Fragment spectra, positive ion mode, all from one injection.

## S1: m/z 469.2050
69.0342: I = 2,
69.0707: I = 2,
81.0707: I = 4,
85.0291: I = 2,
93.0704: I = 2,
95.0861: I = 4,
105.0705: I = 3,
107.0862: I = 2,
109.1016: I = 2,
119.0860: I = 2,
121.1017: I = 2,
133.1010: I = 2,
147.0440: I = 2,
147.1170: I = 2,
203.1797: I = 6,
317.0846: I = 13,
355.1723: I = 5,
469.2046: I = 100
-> Best ion formula, uncertain: C21H34NaO10+. (p = 0.59). Collision energy 27.5.
Fragment ions: 69.0342 C4H5O+; 69.0707 C5H9+; 81.0707 C6H9+; 85.0291 C4H5O2+; 93.0704 C7H9+; 95.0861 C7H11+; 105.0705 C8H9+; 107.0862 C8H11+; 109.1016 C8H13+; 119.0860 C9H11+; 121.1017 C9H13+; 133.1010 C10H13+; 147.0440 C9H7O2+; 147.1170 C11H15+; 203.1797 C15H23+; 317.0846 C11H18NaO9+; 355.1723 C16H28NaO7+; 469.2046 C21H34NaO10+ (precursor)

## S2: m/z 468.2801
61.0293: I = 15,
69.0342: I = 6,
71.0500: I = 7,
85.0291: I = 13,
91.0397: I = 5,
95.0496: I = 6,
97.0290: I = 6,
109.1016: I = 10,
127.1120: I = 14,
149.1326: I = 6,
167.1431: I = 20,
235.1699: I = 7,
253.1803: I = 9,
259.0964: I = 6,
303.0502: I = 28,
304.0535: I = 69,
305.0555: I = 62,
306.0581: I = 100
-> Fragments with one fitting formula: 167.1431 C11H19O+, 149.1326 C11H17+, 127.1120 C8H15O+, 109.1016 C8H13+, 97.0290 C5H5O2+, 95.0496 C6H7O+. Collision energy 27.5.

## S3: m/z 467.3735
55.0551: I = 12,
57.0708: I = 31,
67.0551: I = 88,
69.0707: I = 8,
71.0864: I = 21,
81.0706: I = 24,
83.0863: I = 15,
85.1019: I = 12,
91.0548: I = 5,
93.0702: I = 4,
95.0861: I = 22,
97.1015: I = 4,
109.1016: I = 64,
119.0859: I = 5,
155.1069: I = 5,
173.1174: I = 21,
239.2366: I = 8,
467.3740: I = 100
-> Best ion formula, uncertain: C28H51O5+. (p = 0.81). Collision energy 27.5.
Fragment ions: 55.0551 C4H7+; 57.0708 C4H9+; 67.0551 C5H7+; 69.0707 C5H9+; 71.0864 C5H11+; 81.0706 C6H9+; 83.0863 C6H11+; 85.1019 C6H13+; 91.0548 C7H7+; 93.0702 C7H9+; 95.0861 C7H11+; 97.1015 C7H13+; 109.1016 C8H13+; 119.0859 C9H11+; 155.1069 C9H15O2+; 173.1174 C9H17O3+; 239.2366 C16H31O+; 467.3740 C28H51O5+ (precursor)

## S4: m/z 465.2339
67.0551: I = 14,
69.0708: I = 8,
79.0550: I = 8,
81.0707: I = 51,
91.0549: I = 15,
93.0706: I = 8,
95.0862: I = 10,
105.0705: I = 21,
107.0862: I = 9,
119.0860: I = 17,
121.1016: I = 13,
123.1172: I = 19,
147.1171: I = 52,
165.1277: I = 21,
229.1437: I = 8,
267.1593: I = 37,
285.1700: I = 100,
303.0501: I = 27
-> Ion C21H37O11+, likely [M+H]+ of C21H36O11; structure open. (p = 0.90). Collision energy 27.5.
Fragment ions: 67.0551 C5H7+; 69.0708 C5H9+; 79.0550 C6H7+; 81.0707 C6H9+; 91.0549 C7H7+; 93.0706 C7H9+; 95.0862 C7H11+; 105.0705 C8H9+; 107.0862 C8H11+; 119.0860 C9H11+; 121.1016 C9H13+; 123.1172 C9H15+; 147.1171 C11H15+; 165.1277 C11H17O+; 229.1437 C12H21O4+; 267.1593 C15H23O4+; 285.1700 C15H25O5+

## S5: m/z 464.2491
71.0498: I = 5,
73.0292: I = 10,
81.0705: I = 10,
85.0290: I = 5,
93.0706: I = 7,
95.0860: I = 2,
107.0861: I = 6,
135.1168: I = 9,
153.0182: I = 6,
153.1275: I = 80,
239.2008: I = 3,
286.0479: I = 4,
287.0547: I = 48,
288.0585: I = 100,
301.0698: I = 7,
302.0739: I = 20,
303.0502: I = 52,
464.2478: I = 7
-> Best ion formula, uncertain: C21H38NO10+. This spectrum alone may not be enough to confirm it. Much of the strong signal is not assigned to this ion. Collision energy 27.5.

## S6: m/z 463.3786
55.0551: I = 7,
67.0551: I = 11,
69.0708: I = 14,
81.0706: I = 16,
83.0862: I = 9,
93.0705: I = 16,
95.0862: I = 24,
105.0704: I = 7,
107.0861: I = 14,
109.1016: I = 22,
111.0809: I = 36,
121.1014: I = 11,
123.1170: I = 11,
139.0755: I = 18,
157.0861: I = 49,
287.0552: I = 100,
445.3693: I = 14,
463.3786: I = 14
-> Best ion formula, uncertain: C29H51O4+. (p = 0.81). Collision energy 27.5.
Fragment ions: 55.0551 C4H7+; 67.0551 C5H7+; 69.0708 C5H9+; 81.0706 C6H9+; 83.0862 C6H11+; 93.0705 C7H9+; 95.0862 C7H11+; 105.0704 C8H9+; 107.0861 C8H11+; 109.1016 C8H13+; 111.0809 C7H11O+; 121.1014 C9H13+; 123.1170 C9H15+; 139.0755 C8H11O2+; 157.0861 C8H13O3+; 445.3693 C29H49O3+; 463.3786 C29H51O4+ (precursor)

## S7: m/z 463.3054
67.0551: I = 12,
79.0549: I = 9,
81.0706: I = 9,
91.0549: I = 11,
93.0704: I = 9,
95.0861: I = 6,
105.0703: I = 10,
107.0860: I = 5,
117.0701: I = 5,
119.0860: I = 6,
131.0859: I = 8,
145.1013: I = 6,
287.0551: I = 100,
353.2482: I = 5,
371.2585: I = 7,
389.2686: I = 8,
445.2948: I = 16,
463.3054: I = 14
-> Mass differences fit H2O to 445.2948. Fragments with one fitting formula: 145.1013 C11H13+, 131.0859 C10H11+, 119.0860 C9H11+, 107.0860 C8H11+, 105.0703 C8H9+, 95.0861 C7H11+, 93.0704 C7H9+, 91.0549 C7H7+. Collision energy 27.5.

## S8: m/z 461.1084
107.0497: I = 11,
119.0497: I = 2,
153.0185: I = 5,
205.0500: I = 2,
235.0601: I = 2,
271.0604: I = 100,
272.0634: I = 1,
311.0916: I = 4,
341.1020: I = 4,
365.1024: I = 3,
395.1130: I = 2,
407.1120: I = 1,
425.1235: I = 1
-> Tentatively Apigenin 7-O-methylglucuronide, COC(=O)C1OC(Oc2cc(O)c3c(=O)cc(-c4ccc(O)cc4)oc3c2)C(O)C(O)C1O or a related isomer (C22H20O11, [M+H]+). Class: Flavonoids. (p = 0.52). Collision energy 27.5.
Fragment ions: 107.0497 C7H7O+; 153.0185 C7H5O4+; 271.0604 C15H11O5+; 311.0916 C18H15O5+; 341.1020 C19H17O6+
Chance of each structure for C22H20O11 [M+H]+: Apigenin 7-O-methylglucuronide, COC(=O)C1OC(Oc2cc(O)c3c(=O)cc(-c4ccc(O)cc4)oc3c2)C(O)C(O)C1O: 0.13; something else: 0.87

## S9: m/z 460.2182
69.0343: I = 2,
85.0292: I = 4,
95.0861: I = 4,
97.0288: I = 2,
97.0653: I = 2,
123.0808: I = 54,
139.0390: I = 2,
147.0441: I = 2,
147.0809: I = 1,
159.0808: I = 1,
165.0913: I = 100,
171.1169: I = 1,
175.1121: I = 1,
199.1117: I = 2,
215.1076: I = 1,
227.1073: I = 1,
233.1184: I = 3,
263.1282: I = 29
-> Best ion formula, uncertain: C21H34NO10+. (p = 0.66). Collision energy 27.5.
Fragment ions: 85.0292 C4H5O2+; 123.0808 C8H11O+; 165.0913 C10H13O2+; 263.1282 C15H19O4+

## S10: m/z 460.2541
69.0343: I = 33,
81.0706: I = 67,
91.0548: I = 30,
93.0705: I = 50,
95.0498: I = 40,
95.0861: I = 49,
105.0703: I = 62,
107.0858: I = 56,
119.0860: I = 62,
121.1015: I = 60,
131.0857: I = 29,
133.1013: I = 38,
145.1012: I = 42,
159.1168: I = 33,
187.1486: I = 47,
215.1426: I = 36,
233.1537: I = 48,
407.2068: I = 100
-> Best ion formula, uncertain: C22H38NO9+. (p = 0.59). Collision energy 27.5.
Fragment ions: 69.0343 C4H5O+; 81.0706 C6H9+; 91.0548 C7H7+; 93.0705 C7H9+; 95.0498 C6H7O+; 95.0861 C7H11+; 105.0703 C8H9+; 107.0858 C8H11+; 119.0860 C9H11+; 121.1015 C9H13+; 131.0857 C10H11+; 133.1013 C10H13+; 145.1012 C11H13+; 159.1168 C12H15+; 187.1486 C14H19+; 215.1426 C15H19O+; 233.1537 C15H21O2+; 407.2068 C22H31O7+

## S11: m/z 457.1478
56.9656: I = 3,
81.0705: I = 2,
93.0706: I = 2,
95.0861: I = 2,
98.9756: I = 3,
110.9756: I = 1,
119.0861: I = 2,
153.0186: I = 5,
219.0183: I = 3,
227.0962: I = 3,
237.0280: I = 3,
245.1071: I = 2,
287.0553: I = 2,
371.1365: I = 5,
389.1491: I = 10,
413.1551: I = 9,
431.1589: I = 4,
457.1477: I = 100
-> Fragments with one fitting formula: 119.0861 C9H11+, 95.0861 C7H11+, 81.0705 C6H9+. Collision energy 27.5.

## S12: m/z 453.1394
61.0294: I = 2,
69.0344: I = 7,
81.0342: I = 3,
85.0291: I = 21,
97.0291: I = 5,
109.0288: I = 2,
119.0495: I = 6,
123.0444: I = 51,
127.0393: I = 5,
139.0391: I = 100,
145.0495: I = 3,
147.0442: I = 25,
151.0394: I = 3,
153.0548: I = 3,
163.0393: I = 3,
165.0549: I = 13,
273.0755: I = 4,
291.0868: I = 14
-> Tentatively Catechin 7-O-glucopyranoside, OCC1OC(Oc2cc(O)c3c(c2)OC(c2ccc(O)c(O)c2)C(O)C3)C(O)C(O)C1O or a related isomer (C21H24O11, [M+H]+). Class: Flavonoids. (p = 0.52). Collision energy 27.5.
Fragment ions: 69.0344 C4H5O+; 85.0291 C4H5O2+; 97.0291 C5H5O2+; 119.0495 C8H7O+; 123.0444 C7H7O2+; 127.0393 C6H7O3+; 139.0391 C7H7O3+; 147.0442 C9H7O2+; 165.0549 C9H9O3+; 273.0755 C15H13O5+; 291.0868 C15H15O6+
Chance of each structure for C21H24O11 [M+H]+: Catechin 7-O-glucopyranoside, OCC1OC(Oc2cc(O)c3c(c2)OC(c2ccc(O)c(O)c2)C(O)C3)C(O)C(O)C1O: 0.09; Catechin-5-O-glucoside, OCC1OC(Oc2cc(O)cc3c2CC(O)C(c2ccc(O)c(O)c2)O3)C(O)C(O)C1O: 0.05; something else: 0.86

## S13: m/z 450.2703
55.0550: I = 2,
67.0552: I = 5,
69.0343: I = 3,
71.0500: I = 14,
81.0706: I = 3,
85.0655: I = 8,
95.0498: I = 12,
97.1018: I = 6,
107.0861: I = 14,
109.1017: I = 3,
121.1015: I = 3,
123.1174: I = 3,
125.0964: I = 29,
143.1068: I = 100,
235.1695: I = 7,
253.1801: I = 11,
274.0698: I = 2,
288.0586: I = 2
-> Best ion formula, uncertain: C21H40NO9+. (p = 0.57). Collision energy 27.5.
Fragment ions: 67.0552 C5H7+; 71.0500 C4H7O+; 85.0655 C5H9O+; 95.0498 C6H7O+; 97.1018 C7H13+; 107.0861 C8H11+; 125.0964 C8H13O+; 143.1068 C8H15O2+; 235.1695 C15H23O2+; 253.1801 C15H25O3+

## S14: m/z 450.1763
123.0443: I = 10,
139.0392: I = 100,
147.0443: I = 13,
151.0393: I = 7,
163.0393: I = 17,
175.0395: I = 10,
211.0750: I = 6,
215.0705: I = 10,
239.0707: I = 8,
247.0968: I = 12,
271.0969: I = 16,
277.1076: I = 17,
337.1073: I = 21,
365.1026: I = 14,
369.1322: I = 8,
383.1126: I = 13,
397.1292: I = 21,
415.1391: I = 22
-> Best ion formula, uncertain: C22H28NO9+. (p = 0.86). Collision energy 27.5.
Fragment ions: 123.0443 C7H7O2+; 139.0392 C7H7O3+; 147.0443 C9H7O2+; 151.0393 C8H7O3+; 163.0393 C9H7O3+; 175.0395 C10H7O3+; 211.0750 C14H11O2+; 215.0705 C13H11O3+; 239.0707 C15H11O3+; 247.0968 C14H15O4+; 271.0969 C16H15O4+; 277.1076 C15H17O5+; 337.1073 C20H17O5+; 365.1026 C21H17O6+; 383.1126 C21H19O7+; 397.1292 C22H21O7+; 415.1391 C22H23O8+

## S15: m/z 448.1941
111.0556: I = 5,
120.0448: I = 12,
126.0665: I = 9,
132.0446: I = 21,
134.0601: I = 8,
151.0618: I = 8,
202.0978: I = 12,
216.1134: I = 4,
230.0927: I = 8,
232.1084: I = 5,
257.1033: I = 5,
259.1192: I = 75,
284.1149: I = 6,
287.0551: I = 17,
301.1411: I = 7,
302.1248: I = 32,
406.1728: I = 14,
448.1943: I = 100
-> Tentatively NC1=NC2NCC(CNc3ccc(C(=O)NC(CCC(=O)O)C(=O)O)cc3)NC2C(=O)N1 or a related isomer (C19H25N7O6, [M+H]+). Class: Carboxylic acids and derivatives. (p = 0.51). Collision energy 27.5.
Fragment ions: 111.0556 C5H7N2O+; 120.0448 C7H6NO+; 126.0665 C5H8N3O+; 132.0446 C8H6NO+; 134.0601 C8H8NO+; 151.0618 C6H7N4O+; 202.0978 C11H12N3O+; 216.1134 C12H14N3O+; 230.0927 C12H12N3O2+; 232.1084 C12H14N3O2+; 259.1192 C13H15N4O2+; 284.1149 C14H14N5O2+; 301.1411 C14H17N6O2+; 302.1248 C14H16N5O3+; 406.1728 C18H24N5O6+; 448.1943 C19H26N7O6+ (precursor)
Chance of each structure for C19H25N7O6 [M+H]+: NC1=NC2NCC(CNc3ccc(C(=O)NC(CCC(=O)O)C(=O)O)cc3)NC2C(=O)N1: 0.37; something else: 0.63

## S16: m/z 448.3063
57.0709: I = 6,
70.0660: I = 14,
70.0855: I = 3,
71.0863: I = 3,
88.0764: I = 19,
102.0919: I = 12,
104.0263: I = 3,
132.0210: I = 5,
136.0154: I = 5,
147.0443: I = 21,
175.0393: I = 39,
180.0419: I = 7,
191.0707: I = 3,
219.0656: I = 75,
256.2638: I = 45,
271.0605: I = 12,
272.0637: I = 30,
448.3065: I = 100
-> Best ion formula, uncertain: C26H42NO5+. (p = 0.51). Collision energy 27.5.
Fragment ions: 57.0709 C4H9+; 70.0660 C4H8N+; 88.0764 C4H10NO+; 102.0919 C5H12NO+; 147.0443 C9H7O2+; 175.0393 C10H7O3+; 219.0656 C12H11O4+; 256.2638 C16H34NO+; 448.3065 C26H42NO5+ (precursor)

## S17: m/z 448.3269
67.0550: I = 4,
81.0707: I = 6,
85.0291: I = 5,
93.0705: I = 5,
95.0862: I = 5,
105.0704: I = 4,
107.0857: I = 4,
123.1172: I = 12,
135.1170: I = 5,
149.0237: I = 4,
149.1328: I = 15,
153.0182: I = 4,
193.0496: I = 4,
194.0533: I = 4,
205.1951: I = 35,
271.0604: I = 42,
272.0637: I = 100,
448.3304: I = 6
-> Fragments with one fitting formula: 149.1328 C11H17+, 135.1170 C10H15+, 123.1172 C9H15+, 95.0862 C7H11+. Collision energy 27.5.

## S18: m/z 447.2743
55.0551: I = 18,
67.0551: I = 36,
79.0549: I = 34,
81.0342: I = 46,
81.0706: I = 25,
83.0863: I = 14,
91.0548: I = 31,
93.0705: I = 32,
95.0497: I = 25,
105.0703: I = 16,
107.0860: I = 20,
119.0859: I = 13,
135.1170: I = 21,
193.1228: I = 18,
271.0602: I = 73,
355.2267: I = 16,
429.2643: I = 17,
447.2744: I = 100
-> Composition C26H39O6+; not identified further. (p = 0.99). Collision energy 27.5.
Fragment ions: 55.0551 C4H7+; 67.0551 C5H7+; 79.0549 C6H7+; 81.0342 C5H5O+; 81.0706 C6H9+; 83.0863 C6H11+; 91.0548 C7H7+; 93.0705 C7H9+; 95.0497 C6H7O+; 105.0703 C8H9+; 107.0860 C8H11+; 119.0859 C9H11+; 135.1170 C10H15+; 193.1228 C12H17O2+; 355.2267 C23H31O3+; 429.2643 C26H37O5+; 447.2744 C26H39O6+ (precursor)

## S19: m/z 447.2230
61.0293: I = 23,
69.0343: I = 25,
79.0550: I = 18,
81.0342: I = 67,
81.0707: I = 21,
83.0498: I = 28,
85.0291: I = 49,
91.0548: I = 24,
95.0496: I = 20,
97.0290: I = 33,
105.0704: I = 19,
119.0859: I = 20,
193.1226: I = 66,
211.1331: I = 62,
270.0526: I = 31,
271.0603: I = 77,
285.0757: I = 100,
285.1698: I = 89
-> Composition C21H35O10+; not identified further. (p = 0.99). Collision energy 27.5.
Fragment ions: 61.0293 C2H5O2+; 69.0343 C4H5O+; 79.0550 C6H7+; 81.0342 C5H5O+; 81.0707 C6H9+; 83.0498 C5H7O+; 85.0291 C4H5O2+; 91.0548 C7H7+; 95.0496 C6H7O+; 97.0290 C5H5O2+; 105.0704 C8H9+; 119.0859 C9H11+; 193.1226 C12H17O2+; 211.1331 C12H19O3+; 285.1698 C15H25O5+

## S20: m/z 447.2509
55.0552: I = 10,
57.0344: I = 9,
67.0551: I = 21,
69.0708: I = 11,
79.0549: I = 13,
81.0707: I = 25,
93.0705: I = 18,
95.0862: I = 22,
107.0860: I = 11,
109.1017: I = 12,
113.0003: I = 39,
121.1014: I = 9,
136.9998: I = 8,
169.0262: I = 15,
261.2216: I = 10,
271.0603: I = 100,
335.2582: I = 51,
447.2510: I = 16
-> Fragments with one fitting formula: 121.1014 C9H13+, 109.1017 C8H13+, 107.0860 C8H11+, 95.0862 C7H11+, 93.0705 C7H9+. Collision energy 27.5.

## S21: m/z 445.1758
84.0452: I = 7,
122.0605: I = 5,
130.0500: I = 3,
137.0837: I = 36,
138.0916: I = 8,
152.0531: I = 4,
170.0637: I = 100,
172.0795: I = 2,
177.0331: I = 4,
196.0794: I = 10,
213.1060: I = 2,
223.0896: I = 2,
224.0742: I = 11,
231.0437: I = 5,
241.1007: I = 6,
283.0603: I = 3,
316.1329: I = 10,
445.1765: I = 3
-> Ion C18H29N4O7S+, likely [M+H]+ of C18H28N4O7S; structure open. (p = 0.77). Collision energy 27.5.
Fragment ions: 84.0452 C4H6NO+; 122.0605 C7H8NO+; 137.0837 C8H11NO+•; 138.0916 C8H12NO+; 152.0531 C8H10NS+; 170.0637 C8H12NOS+; 196.0794 C10H14NOS+; 224.0742 C11H14NO2S+; 241.1007 C11H17N2O2S+; 316.1329 C13H22N3O4S+; 445.1765 C18H29N4O7S+ (precursor)
Chance of each structure for C18H28N4O7S [M+H]+: NC(CCC(=O)NC(CSC1CCN2CC=C(CO)C12)C(=O)NCC(=O)O)C(=O)O: 0.20; something else: 0.80

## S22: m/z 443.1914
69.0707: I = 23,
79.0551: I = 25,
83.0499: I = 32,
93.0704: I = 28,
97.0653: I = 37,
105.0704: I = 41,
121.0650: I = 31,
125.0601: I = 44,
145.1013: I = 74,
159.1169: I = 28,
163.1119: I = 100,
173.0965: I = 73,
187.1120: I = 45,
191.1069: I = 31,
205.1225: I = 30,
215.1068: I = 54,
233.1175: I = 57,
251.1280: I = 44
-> Ion C21H31O10+, likely [M+H]+ of C21H30O10; structure open. (p = 0.70). Collision energy 27.5.
Fragment ions: 69.0707 C5H9+; 79.0551 C6H7+; 83.0499 C5H7O+; 93.0704 C7H9+; 97.0653 C6H9O+; 105.0704 C8H9+; 121.0650 C8H9O+; 125.0601 C7H9O2+; 145.1013 C11H13+; 159.1169 C12H15+; 163.1119 C11H15O+; 173.0965 C12H13O+; 187.1120 C13H15O+; 191.1069 C12H15O2+; 205.1225 C13H17O2+; 215.1068 C14H15O2+; 233.1175 C14H17O3+; 251.1280 C14H19O4+

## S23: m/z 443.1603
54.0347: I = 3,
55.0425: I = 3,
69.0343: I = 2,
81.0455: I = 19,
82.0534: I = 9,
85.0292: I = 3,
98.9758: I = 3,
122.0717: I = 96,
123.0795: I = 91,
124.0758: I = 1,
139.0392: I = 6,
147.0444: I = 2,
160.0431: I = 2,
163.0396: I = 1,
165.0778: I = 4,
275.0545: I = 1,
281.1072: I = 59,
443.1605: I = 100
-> Best ion formula, uncertain: C18H27N4O7S+. (p = 0.67). Collision energy 27.5.
Fragment ions: 81.0455 C4H5N2+; 122.0717 C6H8N3+; 123.0795 C6H9N3+•; 139.0392 C7H7O3+; 281.1072 C12H17N4O2S+; 443.1605 C18H27N4O7S+ (precursor)
Chance of each structure for C18H26N4O7S [M+H]+: Cc1ncc(Cn2c(C)c(CCOC3OC(CO)C(O)C(O)C3O)sc2=O)c(N)n1 (in silico): 0.17; something else: 0.83

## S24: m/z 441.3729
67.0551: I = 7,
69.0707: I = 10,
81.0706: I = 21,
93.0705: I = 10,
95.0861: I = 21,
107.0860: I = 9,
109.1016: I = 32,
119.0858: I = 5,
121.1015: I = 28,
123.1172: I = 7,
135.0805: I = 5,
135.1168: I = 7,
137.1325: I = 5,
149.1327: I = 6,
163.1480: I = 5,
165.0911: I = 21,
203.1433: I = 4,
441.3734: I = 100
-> Ion C30H49O2+, likely [M+H]+ of C30H48O2; structure open. (p = 0.81). Collision energy 27.5.
Fragment ions: 67.0551 C5H7+; 69.0707 C5H9+; 81.0706 C6H9+; 93.0705 C7H9+; 95.0861 C7H11+; 107.0860 C8H11+; 109.1016 C8H13+; 119.0858 C9H11+; 121.1015 C9H13+; 123.1172 C9H15+; 135.0805 C9H11O+; 135.1168 C10H15+; 137.1325 C10H17+; 149.1327 C11H17+; 163.1480 C12H19+; 165.0911 C10H13O2+; 203.1433 C14H19O+; 441.3734 C30H49O2+ (precursor)
Chance of each structure for C30H48O2 [M+H]+: allobetulone, CC1(C)CCC23CCC4(C)C(CCC5C6(C)CCC(=O)C(C)(C)C6CCC54C)C2C1OC3: 0.08; Canophyllal, CC1C(=O)CCC2C1(C)CCC1C2(C)CCC2(C)C3CC(C)(C)CCC3(C=O)CCC12C: 0.06; something else: 0.86

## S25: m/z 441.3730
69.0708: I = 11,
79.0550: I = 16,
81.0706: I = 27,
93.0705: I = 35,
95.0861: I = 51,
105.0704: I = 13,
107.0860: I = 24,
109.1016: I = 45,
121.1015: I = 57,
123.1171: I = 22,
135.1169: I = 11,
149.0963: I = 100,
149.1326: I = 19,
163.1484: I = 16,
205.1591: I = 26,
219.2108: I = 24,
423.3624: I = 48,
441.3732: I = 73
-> Best ion formula, uncertain: C30H49O2+. This spectrum alone may not be enough to confirm it. (p = 0.57). Collision energy 27.5.
Fragment ions: 69.0708 C5H9+; 79.0550 C6H7+; 81.0706 C6H9+; 93.0705 C7H9+; 95.0861 C7H11+; 105.0704 C8H9+; 107.0860 C8H11+; 109.1016 C8H13+; 121.1015 C9H13+; 123.1171 C9H15+; 135.1169 C10H15+; 149.0963 C10H13O+; 149.1326 C11H17+; 163.1484 C12H19+; 205.1591 C14H21O+; 219.2108 C16H27+; 423.3624 C30H47O+; 441.3732 C30H49O2+ (precursor)

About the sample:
Species named by the depositors: Biancaea decapetala
Mass spectrometer: Q Exactive
Dataset: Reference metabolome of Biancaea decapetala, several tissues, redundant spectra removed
